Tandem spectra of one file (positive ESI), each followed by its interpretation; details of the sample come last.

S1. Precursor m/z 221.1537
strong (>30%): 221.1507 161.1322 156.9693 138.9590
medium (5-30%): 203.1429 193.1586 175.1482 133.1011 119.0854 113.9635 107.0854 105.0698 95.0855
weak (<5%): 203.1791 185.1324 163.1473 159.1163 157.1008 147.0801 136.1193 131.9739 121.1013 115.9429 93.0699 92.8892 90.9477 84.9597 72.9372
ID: Mass differences fit H2O to 203.1429, CH2O2 to 175.1482, C2H4O2 to 161.1322. Low-mass fragments fit 161.1322 C12H17+, 133.1011 C10H13+, 119.0854 C9H11+, 107.0854 C8H11+, 105.0698 C8H9+, 95.0855 C7H11+. No confident formula. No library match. Elutes at 381 s.

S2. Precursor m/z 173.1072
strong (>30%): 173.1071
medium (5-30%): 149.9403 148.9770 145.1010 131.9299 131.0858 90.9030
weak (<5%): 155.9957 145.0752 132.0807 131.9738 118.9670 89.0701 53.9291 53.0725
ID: Likely inorganic or metal-containing ion. This scan alone may not settle the call. Elutes at 384 s.

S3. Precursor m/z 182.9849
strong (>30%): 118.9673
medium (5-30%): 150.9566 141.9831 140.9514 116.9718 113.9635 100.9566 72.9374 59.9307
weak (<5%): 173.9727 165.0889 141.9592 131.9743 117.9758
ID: Likely inorganic or metal-containing ion. Elutes at 371 s.

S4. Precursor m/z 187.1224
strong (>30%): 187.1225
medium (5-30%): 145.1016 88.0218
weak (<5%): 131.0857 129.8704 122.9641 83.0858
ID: Ion formula probably C12H15N2+. This scan alone may not settle the call. Elutes at 378 s.

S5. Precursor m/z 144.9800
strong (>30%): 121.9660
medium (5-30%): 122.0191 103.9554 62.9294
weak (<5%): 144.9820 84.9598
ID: Likely inorganic or metal-containing ion. Elutes at 400 s.

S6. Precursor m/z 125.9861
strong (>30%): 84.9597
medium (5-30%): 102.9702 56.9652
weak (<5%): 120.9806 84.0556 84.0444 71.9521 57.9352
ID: Likely calcium adduct ion: CaC3H4NO2+. Elutes at 398 s.

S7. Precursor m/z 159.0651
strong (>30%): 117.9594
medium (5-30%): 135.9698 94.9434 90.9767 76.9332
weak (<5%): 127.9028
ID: Likely inorganic or metal-containing ion. Elutes at 400 s.

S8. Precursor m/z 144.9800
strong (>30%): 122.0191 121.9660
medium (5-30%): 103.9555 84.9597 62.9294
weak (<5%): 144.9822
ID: Likely inorganic or metal-containing ion. Elutes at 373 s.

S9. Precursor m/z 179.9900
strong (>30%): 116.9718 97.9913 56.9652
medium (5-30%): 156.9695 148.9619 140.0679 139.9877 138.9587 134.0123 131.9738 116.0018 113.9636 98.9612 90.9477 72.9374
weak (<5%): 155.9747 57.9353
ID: Likely inorganic or metal-containing ion. Elutes at 400 s.

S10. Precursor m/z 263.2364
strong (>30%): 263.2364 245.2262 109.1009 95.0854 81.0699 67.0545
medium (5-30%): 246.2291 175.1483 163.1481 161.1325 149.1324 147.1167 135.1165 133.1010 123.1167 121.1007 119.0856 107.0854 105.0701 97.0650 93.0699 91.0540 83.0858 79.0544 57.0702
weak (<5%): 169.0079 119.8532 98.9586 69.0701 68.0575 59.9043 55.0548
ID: The ion is C18H31O+. Class: Fatty Acyls. Elutes at 385 s.
Peak assignments: 55.0548 C4H7+; 57.0702 C4H9+; 67.0545 C5H7+; 69.0701 C5H9+; 79.0544 C6H7+; 81.0699 C6H9+; 83.0858 C6H11+; 91.0540 C7H7+; 93.0699 C7H9+; 95.0854 C7H11+; 97.0650 C6H9O+; 105.0701 C8H9+; 107.0854 C8H11+; 109.1009 C8H13+; 119.0856 C9H11+; 121.1007 C9H13+; 123.1167 C9H15+; 133.1010 C10H13+; 135.1165 C10H15+; 147.1167 C11H15+; 149.1324 C11H17+; 161.1325 C12H17+; 163.1481 C12H19+; 175.1483 C13H19+; 245.2262 C18H29+; 263.2364 C18H31O+ precursor

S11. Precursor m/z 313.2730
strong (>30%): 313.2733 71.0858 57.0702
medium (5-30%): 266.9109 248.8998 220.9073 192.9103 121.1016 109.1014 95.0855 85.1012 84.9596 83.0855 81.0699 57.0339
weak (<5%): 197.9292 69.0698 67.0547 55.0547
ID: Likely the lipid MG 16:0 (C19H38O4, [M+H-H2O]+). Elutes at 385 s.
Peak assignments: 55.0547 C4H7+; 57.0339 C3H5O+; 57.0702 C4H9+; 67.0547 C5H7+; 69.0698 C5H9+; 71.0858 C5H11+; 81.0699 C6H9+; 83.0855 C6H11+; 85.1012 C6H13+; 95.0855 C7H11+; 109.1014 C8H13+; 121.1016 C9H13+; 313.2733 C19H37O3+ precursor

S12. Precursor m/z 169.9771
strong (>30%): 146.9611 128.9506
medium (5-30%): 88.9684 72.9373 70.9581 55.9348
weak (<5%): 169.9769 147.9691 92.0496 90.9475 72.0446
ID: Likely inorganic or metal-containing ion. Elutes at 375 s.

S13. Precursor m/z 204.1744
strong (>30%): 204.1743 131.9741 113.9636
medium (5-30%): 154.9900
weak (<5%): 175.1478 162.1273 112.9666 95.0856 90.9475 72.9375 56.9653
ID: The ion is C14H22N+. This ion alone may not settle the call. Much of the strong signal is not assigned to this ion. Elutes at 397 s.

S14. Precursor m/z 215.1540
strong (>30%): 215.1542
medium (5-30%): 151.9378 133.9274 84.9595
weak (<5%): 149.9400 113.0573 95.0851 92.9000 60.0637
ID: Likely inorganic or metal-containing ion. This scan alone may not settle the call. Elutes at 401 s.

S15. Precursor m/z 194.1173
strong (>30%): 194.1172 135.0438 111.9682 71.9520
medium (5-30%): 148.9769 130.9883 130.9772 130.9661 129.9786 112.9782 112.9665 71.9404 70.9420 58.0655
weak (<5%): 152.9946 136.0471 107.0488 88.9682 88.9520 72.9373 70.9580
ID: Ion C11H16NO2+, likely [M]+ of C11H16NO2; structure open. Elutes at 372 s.

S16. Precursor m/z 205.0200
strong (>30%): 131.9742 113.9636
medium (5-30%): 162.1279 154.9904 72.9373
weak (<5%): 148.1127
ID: Likely inorganic or metal-containing ion. Elutes at 400 s.

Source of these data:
Organism or sample type: Rattus
Instrument: Q Exactive
Preparation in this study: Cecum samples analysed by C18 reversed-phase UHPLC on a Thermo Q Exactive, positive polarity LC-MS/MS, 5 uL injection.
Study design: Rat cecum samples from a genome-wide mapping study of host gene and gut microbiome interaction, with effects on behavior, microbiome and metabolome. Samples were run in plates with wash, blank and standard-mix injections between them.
Material: cecum
Method: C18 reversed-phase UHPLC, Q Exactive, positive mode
Study: SEED - Rat Cecum
